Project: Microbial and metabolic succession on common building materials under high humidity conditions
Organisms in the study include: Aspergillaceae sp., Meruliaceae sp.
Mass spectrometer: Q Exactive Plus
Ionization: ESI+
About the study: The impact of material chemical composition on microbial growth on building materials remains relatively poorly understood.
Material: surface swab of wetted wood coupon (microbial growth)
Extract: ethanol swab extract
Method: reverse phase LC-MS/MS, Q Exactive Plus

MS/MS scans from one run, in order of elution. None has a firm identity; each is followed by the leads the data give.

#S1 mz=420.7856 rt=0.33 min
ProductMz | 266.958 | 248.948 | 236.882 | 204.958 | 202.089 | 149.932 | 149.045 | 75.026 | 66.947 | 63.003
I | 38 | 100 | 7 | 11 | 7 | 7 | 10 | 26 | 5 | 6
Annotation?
Likely inorganic or metal-containing ion.

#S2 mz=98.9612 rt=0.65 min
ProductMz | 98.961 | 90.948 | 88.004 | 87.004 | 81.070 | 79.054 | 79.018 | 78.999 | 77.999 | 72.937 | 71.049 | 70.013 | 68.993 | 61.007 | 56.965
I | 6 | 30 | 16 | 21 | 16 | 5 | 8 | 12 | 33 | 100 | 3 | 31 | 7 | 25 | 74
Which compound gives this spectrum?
Unassigned.

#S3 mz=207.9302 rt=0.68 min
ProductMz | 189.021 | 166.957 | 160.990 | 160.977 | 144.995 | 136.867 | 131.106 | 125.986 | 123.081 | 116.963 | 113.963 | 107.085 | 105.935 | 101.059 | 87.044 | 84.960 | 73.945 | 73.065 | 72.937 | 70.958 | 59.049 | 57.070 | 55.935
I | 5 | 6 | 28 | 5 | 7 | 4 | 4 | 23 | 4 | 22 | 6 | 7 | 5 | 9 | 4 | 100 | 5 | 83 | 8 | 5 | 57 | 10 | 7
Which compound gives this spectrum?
Unknown.

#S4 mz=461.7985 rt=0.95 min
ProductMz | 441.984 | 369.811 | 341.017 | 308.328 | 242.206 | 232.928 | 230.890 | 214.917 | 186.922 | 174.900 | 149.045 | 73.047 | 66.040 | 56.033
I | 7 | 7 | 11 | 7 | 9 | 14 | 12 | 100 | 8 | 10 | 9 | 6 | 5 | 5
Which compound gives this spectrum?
Likely inorganic or metal-containing ion.

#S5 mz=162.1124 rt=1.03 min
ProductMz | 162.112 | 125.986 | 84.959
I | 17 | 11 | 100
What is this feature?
Ion formula C7H16NO3+; adduct and structure open. Much of the strong signal is not assigned to this ion.

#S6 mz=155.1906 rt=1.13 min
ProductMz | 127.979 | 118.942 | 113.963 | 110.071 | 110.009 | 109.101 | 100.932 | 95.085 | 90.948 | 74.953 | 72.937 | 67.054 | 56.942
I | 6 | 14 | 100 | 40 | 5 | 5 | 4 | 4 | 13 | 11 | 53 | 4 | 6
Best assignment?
No confident match or formula.

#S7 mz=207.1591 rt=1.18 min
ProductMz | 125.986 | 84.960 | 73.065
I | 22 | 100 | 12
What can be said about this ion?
Tentative composition C10H23O4+. Much of the strong signal is not assigned to this ion.

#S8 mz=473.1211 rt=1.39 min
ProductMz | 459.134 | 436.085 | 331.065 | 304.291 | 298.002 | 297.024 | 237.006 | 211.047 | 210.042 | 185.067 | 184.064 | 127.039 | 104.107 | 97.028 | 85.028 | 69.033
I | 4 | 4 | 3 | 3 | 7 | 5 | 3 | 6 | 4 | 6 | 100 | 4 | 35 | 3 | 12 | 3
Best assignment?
By mass alone: 104.107 C5H14NO+, 85.028 C4H5O2+. Ranked ion formulas (unconfirmed): C14H27N4O10P2+ 0.10.

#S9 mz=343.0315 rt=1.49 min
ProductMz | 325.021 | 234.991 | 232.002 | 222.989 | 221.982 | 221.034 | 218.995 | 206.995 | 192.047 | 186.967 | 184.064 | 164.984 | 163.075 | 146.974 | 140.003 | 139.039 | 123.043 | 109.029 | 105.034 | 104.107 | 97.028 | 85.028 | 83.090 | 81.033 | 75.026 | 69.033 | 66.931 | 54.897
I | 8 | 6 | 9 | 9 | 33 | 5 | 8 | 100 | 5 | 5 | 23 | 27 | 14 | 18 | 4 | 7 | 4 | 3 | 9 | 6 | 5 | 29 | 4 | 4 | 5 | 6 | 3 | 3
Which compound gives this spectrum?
By mass alone: 139.039 C7H7O3+, 104.107 C5H14NO+, 97.028 C5H5O2+, 85.028 C4H5O2+, 69.033 C4H5O+.

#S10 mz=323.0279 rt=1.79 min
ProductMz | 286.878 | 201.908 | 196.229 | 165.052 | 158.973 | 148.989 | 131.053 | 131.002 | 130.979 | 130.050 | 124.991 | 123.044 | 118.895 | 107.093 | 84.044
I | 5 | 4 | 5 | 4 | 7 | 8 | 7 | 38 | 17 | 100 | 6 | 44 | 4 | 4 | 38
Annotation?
By mass alone: 130.050 C5H8NO3+, 84.044 C4H6NO+.

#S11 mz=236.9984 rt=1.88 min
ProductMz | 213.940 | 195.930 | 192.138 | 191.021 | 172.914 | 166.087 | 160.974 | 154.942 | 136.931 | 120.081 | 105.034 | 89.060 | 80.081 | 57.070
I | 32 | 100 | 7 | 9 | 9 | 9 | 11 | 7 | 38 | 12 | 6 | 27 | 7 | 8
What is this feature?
Likely inorganic or metal-containing ion.

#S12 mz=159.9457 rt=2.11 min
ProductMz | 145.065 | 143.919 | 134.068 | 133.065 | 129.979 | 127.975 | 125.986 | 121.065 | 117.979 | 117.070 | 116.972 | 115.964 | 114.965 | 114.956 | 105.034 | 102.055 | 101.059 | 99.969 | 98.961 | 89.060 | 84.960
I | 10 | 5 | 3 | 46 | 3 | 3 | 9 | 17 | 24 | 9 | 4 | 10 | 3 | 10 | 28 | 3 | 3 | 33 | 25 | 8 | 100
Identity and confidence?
Likely inorganic or metal-containing ion. A better scan would help confirm this.

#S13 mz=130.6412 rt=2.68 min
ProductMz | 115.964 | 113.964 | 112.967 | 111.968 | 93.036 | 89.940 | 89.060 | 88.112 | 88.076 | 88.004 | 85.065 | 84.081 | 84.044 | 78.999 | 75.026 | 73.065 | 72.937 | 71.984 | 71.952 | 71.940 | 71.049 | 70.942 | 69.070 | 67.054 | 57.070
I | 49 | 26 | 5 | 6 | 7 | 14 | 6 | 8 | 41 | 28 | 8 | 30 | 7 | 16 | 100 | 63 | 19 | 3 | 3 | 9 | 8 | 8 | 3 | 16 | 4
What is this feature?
Not annotated.

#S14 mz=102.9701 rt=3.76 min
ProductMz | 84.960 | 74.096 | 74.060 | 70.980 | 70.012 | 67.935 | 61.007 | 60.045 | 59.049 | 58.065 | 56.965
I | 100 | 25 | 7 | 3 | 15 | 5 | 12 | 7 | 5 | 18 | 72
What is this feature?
Mass differences fit H2O to 84.960, CH2O2 to 56.965.

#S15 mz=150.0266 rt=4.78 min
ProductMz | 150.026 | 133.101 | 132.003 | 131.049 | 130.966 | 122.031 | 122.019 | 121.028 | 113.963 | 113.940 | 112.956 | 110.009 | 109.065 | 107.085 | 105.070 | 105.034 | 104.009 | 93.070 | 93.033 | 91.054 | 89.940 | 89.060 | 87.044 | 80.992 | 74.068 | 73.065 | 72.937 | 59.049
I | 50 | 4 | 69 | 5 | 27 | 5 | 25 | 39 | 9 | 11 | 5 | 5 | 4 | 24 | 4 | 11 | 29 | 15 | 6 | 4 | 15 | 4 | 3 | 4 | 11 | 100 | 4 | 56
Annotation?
No confident match or formula.
